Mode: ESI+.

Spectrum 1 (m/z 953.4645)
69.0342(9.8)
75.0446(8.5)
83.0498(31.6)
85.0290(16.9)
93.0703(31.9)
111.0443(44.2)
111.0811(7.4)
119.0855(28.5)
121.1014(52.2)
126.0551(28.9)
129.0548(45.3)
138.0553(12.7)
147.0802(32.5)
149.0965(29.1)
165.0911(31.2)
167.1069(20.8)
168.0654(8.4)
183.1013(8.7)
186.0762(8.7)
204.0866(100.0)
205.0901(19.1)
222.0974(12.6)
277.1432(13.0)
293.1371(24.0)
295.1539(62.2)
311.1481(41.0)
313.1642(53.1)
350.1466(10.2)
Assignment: Fragments with one fitting formula: 149.0965 C10H13O+, 138.0553 C7H8NO2+, 119.0855 C9H11+, 111.0811 C7H11O+, 111.0443 C6H7O2+, 93.0703 C7H9+, 85.0290 C4H5O2+, 83.0498 C5H7O+, 75.0446 C3H7O2+, 69.0342 C4H5O+. Formula: undetermined. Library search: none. RT = 411 s

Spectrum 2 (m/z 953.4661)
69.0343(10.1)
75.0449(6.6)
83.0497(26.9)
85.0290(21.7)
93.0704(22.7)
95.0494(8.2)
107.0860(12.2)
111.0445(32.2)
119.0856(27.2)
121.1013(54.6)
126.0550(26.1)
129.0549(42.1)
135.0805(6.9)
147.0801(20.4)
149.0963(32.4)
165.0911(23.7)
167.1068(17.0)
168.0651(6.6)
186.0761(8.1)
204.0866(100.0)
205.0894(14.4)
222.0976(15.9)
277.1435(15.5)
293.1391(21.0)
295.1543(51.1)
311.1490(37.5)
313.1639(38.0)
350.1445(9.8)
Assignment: Fragments with one fitting formula: 129.0549 C6H9O3+, 119.0856 C9H11+, 111.0445 C6H7O2+, 107.0860 C8H11+, 95.0494 C6H7O+, 93.0704 C7H9+, 85.0290 C4H5O2+, 83.0497 C5H7O+, 75.0449 C3H7O2+, 69.0343 C4H5O+. Formula: undetermined. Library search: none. RT = 412 s

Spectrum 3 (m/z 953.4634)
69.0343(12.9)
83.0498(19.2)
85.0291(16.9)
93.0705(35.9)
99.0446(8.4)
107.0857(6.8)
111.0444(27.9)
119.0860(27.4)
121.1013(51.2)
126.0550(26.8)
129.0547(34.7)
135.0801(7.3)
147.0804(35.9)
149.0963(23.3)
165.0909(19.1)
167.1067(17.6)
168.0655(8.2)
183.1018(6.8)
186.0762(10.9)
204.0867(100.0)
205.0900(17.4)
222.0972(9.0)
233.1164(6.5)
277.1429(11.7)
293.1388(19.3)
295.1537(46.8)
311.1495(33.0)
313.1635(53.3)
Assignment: Fragments with one fitting formula: 119.0860 C9H11+, 111.0444 C6H7O2+, 107.0857 C8H11+, 99.0446 C5H7O2+, 93.0705 C7H9+, 85.0291 C4H5O2+, 83.0498 C5H7O+, 69.0343 C4H5O+. Formula: undetermined. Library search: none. RT = 414 s

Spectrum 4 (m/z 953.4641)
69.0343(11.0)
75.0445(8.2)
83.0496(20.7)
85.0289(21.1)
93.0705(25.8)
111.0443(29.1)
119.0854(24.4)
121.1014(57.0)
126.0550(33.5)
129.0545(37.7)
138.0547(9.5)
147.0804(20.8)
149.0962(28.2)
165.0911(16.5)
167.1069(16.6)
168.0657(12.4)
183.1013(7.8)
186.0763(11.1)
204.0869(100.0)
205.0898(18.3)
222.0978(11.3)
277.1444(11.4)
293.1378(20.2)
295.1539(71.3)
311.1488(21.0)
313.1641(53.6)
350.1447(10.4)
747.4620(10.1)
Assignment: Fragments with one fitting formula: 119.0854 C9H11+, 111.0443 C6H7O2+, 93.0705 C7H9+, 85.0289 C4H5O2+, 83.0496 C5H7O+, 75.0445 C3H7O2+, 69.0343 C4H5O+. Formula: undetermined. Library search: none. RT = 415 s

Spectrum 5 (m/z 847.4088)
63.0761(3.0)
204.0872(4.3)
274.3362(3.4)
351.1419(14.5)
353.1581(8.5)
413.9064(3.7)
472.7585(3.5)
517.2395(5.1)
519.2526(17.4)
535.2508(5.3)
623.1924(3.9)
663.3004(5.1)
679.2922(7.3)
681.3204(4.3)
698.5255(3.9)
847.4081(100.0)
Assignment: Tentative composition C42H64NaO16+. RT = 416 s

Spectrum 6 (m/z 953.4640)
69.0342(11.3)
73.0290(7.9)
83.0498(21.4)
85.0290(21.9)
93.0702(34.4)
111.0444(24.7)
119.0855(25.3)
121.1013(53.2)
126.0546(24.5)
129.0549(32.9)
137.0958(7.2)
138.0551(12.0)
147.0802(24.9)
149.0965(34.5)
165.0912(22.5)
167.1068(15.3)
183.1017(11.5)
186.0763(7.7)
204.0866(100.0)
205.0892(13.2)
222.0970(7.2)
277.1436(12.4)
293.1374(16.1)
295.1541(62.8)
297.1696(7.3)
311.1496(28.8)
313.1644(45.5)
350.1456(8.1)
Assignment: Fragments with one fitting formula: 149.0965 C10H13O+, 119.0855 C9H11+, 111.0444 C6H7O2+, 93.0702 C7H9+, 85.0290 C4H5O2+, 83.0498 C5H7O+, 73.0290 C3H5O2+, 69.0342 C4H5O+. Formula: undetermined. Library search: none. RT = 419 s

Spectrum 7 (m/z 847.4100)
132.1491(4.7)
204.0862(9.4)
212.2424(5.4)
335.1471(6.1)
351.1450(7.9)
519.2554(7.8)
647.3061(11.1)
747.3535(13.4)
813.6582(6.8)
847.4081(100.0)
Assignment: Tentative composition C42H64NaO16+. A better scan would help confirm this. RT = 419 s

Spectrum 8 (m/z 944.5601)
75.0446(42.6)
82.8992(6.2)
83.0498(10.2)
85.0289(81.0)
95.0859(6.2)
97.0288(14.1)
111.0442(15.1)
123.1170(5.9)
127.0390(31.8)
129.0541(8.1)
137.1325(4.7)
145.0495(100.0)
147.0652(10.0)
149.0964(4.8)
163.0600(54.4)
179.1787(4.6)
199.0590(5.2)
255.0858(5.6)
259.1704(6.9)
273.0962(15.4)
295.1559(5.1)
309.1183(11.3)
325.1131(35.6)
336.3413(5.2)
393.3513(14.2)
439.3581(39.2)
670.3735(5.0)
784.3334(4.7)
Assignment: Tentatively CC1OC(OC2C(OC3C(O)C(CO)OC(OC4CCC5(C)C(CCC6(C)C5CC=C5C7CC(C)(C)CCC7(C(=O)O)CCC56C)C4(C)C)C3O)OC(CO)C(O)C2O)C(O)C(O)C1O or a related isomer (C48H78O17, [M+NH4]+). Likely class: Prenol lipids. RT = 419 s.
Peaks:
- 439.3581: C30H47O2+
- 393.3513: C29H45+
- 325.1131: C12H21O10+
- 309.1183: C12H21O9+
- 295.1559: C16H23O5+
- 273.0962: C12H17O7+
- 259.1704: C17H23O2+
- 255.0858: C12H15O6+
- 163.0600: C6H11O5+
- 149.0964: C10H13O+
- 147.0652: C6H11O4+
- 145.0495: C6H9O4+
- 137.1325: C10H17+
- 129.0541: C6H9O3+
- 127.0390: C6H7O3+
- 123.1170: C9H15+
- 111.0442: C6H7O2+
- 97.0288: C5H5O2+
- 95.0859: C7H11+
- 85.0289: C4H5O2+
- 83.0498: C5H7O+
- 75.0446: C3H7O2+

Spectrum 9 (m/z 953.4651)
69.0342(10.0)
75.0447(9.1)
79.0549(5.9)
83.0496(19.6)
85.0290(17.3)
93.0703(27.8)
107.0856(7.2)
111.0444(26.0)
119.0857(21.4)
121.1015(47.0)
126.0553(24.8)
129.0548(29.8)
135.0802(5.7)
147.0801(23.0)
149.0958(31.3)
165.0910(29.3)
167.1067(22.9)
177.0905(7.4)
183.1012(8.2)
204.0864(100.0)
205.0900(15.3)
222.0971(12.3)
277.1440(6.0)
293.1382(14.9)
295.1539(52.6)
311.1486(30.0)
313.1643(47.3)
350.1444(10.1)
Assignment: Fragments with one fitting formula: 126.0553 C6H8NO2+, 119.0857 C9H11+, 111.0444 C6H7O2+, 107.0856 C8H11+, 93.0703 C7H9+, 85.0290 C4H5O2+, 83.0496 C5H7O+, 79.0549 C6H7+, 75.0447 C3H7O2+, 69.0342 C4H5O+. Formula: undetermined. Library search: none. RT = 420 s

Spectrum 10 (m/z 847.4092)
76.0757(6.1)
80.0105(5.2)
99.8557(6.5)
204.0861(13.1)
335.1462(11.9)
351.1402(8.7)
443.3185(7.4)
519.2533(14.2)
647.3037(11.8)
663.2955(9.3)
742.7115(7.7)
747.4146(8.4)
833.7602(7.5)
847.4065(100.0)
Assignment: Tentative composition C42H64NaO16+. A better scan would help confirm this. RT = 421 s

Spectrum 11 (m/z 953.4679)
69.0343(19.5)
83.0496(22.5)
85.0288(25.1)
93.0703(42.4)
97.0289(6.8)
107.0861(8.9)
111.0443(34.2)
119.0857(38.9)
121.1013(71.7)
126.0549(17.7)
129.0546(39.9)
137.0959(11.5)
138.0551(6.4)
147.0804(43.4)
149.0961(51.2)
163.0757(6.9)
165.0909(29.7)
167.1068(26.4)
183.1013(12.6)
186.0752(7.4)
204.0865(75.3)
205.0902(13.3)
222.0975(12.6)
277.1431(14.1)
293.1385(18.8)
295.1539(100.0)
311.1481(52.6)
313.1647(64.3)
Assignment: Fragments with one fitting formula: 119.0857 C9H11+, 111.0443 C6H7O2+, 107.0861 C8H11+, 97.0289 C5H5O2+, 93.0703 C7H9+, 85.0288 C4H5O2+, 83.0496 C5H7O+, 69.0343 C4H5O+. Formula: undetermined. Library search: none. RT = 422 s

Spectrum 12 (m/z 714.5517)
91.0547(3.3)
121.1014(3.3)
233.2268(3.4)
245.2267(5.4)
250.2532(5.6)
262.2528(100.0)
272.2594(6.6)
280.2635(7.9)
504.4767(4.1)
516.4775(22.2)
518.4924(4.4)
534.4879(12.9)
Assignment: A weak lead: HexCer 34:2;O3, C40H75NO9, [M+H]+. RT = 423 s.
Peaks:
- 534.4879: C34H64NO3+ loss of C6H12O6
- 518.4924: C34H64NO2+ loss of C6H12O7
- 516.4775: C34H62NO2+ loss of C6H14O7
- 504.4767: C33H62NO2+
- 280.2635: C18H34NO+
- 272.2594: C16H34NO2+
- 262.2528: C18H32N+
- 250.2532: C17H32N+
- 245.2267: C18H29+

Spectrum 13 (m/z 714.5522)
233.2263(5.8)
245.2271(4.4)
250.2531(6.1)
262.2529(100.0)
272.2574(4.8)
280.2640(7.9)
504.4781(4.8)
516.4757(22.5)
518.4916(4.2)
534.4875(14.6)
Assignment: A weak lead: HexCer 34:2;O3, C40H75NO9, [M+H]+. RT = 424 s.
Peaks:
- 534.4875: C34H64NO3+ loss of C6H12O6
- 504.4781: C33H62NO2+
- 280.2640: C18H34NO+
- 262.2529: C18H32N+
- 250.2531: C17H32N+
- 245.2271: C18H29+
- 233.2263: C17H29+

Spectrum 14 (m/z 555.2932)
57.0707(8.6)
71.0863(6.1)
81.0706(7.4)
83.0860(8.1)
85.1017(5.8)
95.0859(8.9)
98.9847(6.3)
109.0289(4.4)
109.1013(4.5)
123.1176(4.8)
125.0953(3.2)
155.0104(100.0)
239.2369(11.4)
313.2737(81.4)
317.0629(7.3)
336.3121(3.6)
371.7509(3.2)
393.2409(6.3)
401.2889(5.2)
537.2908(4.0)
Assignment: Likely the lipid LPI 16:0 (C25H49O12P, [M+H-H2O]+). RT = 424 s.
Peaks:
- 401.2889: C22H41O6+ loss of C3H7O5P
- 393.2409: C19H38O6P+ loss of C6H10O5
- 317.0629: C9H18O10P+
- 313.2737: C19H37O3+
- 239.2369: C16H31O+
- 155.0104: C3H8O5P+
- 123.1176: C9H15+
- 109.1013: C8H13+
- 109.0289: C6H5O2+
- 98.9847: H4O4P+
- 95.0859: C7H11+
- 85.1017: C6H13+
- 83.0860: C6H11+
- 81.0706: C6H9+
- 71.0863: C5H11+
- 57.0707: C4H9+

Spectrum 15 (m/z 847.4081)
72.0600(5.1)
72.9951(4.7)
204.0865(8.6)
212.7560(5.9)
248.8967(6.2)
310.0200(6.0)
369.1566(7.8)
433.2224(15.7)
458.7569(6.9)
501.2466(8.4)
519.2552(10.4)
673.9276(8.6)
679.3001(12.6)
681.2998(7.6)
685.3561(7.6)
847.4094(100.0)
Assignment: Tentative composition C42H64NaO16+. RT = 425 s.
Peaks:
- 847.4094: C42H64NaO16+ (precursor)
- 685.3561: C36H54NaO11+ loss of C6H10O5
- 679.3001: C34H47O14+ loss of C8H17NaO2
- 519.2552: C26H40NaO9+
- 501.2466: C26H38NaO8+
- 369.1566: C18H25O8+
Chance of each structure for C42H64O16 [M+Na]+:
- 0.11 COC(=O)C1(C)CCC2(C(=O)OC3OC(CO)C(O)C(O)C3O)CCC3(C)C(=CCC4C5(C)CC(=O)C(OC6OCC(O)C(O)C6O)C(C)(CO)C5CCC43C)C2C1
- 0.89 something else

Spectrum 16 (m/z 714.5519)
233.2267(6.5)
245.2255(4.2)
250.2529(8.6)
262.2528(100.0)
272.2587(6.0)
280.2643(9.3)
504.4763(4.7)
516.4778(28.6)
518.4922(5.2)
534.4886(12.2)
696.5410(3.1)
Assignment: A weak lead: HexCer 34:2;O3, C40H75NO9, [M+H]+. RT = 426 s.
Peaks:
- 534.4886: C34H64NO3+ loss of C6H12O6
- 518.4922: C34H64NO2+ loss of C6H12O7
- 516.4778: C34H62NO2+ loss of C6H14O7
- 504.4763: C33H62NO2+
- 280.2643: C18H34NO+
- 272.2587: C16H34NO2+
- 262.2528: C18H32N+
- 250.2529: C17H32N+
- 233.2267: C17H29+

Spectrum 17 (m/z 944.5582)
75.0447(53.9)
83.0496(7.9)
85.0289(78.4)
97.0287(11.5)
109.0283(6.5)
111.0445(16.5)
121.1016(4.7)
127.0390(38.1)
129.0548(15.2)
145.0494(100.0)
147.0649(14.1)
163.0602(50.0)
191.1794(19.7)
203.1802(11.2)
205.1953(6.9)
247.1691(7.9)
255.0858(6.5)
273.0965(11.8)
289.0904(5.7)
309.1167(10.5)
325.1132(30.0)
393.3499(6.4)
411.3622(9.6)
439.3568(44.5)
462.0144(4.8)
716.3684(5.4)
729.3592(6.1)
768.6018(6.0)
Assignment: Tentatively CC1OC(OC2C(OC3C(O)C(CO)OC(OC4CCC5(C)C(CCC6(C)C5CC=C5C7CC(C)(C)CCC7(C(=O)O)CCC56C)C4(C)C)C3O)OC(CO)C(O)C2O)C(O)C(O)C1O or a related isomer (C48H78O17, [M+NH4]+). Likely class: Prenol lipids. RT = 427 s.
Peaks:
- 716.3684: C31H58NO17+
- 462.0144: C15H12NO16+
- 439.3568: C30H47O2+
- 411.3622: C29H47O+
- 325.1132: C12H21O10+
- 309.1167: C22H15NO+•
- 273.0965: C12H17O7+
- 255.0858: C12H15O6+
- 247.1691: C16H23O2+
- 205.1953: C15H25+
- 203.1802: C15H23+
- 191.1794: C14H23+
- 163.0602: C6H11O5+
- 147.0649: C6H11O4+
- 145.0494: C6H9O4+
- 129.0548: C6H9O3+
- 127.0390: C6H7O3+
- 111.0445: C6H7O2+
- 109.0283: C6H5O2+
- 97.0287: C5H5O2+
- 85.0289: C4H5O2+
- 83.0496: C5H7O+
- 75.0447: C3H7O2+

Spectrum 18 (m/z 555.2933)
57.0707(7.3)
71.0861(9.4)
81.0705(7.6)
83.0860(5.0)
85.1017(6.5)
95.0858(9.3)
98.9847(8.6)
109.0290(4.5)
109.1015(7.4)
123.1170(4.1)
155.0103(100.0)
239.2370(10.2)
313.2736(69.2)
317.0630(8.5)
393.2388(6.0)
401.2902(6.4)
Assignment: Likely the lipid LPI 16:0 (C25H49O12P, [M+H-H2O]+). RT = 427 s.
Peaks:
- 401.2902: C22H41O6+ loss of C3H7O5P
- 317.0630: C9H18O10P+
- 313.2736: C19H37O3+
- 239.2370: C16H31O+
- 155.0103: C3H8O5P+
- 123.1170: C9H15+
- 109.1015: C8H13+
- 109.0290: C6H5O2+
- 98.9847: H4O4P+
- 95.0858: C7H11+
- 85.1017: C6H13+
- 83.0860: C6H11+
- 81.0705: C6H9+
- 71.0861: C5H11+
- 57.0707: C4H9+

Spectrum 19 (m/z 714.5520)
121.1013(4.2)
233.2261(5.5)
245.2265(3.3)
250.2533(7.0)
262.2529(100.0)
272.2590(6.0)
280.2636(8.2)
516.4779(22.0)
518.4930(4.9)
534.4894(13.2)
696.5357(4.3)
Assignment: A weak lead: HexCer 34:2;O3, C40H75NO9, [M+H]+. RT = 427 s.
Peaks:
- 534.4894: C34H64NO3+ loss of C6H12O6
- 518.4930: C34H64NO2+ loss of C6H12O7
- 516.4779: C34H62NO2+ loss of C6H14O7
- 280.2636: C18H34NO+
- 272.2590: C16H34NO2+
- 262.2529: C18H32N+
- 250.2533: C17H32N+
- 233.2261: C17H29+

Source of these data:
Source: Acacia paradoxa
Acquired on: Orbitrap Fusion
Run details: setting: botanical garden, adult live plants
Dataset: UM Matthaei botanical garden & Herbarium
Tags: Plant peptides
